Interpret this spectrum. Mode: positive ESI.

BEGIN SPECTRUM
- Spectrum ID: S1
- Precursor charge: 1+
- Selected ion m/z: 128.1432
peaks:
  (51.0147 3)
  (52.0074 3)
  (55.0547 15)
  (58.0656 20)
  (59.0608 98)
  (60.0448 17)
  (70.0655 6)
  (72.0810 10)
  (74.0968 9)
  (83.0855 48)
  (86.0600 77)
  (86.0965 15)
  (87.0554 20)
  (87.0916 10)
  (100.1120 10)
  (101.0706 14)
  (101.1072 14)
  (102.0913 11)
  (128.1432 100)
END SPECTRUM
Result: Ion C8H18N+, likely [M+H]+ of C8H17N; structure open. RT = 346 s

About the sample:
MS platform: Q Exactive
Method: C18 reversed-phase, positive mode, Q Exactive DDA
Run type: blank
Study: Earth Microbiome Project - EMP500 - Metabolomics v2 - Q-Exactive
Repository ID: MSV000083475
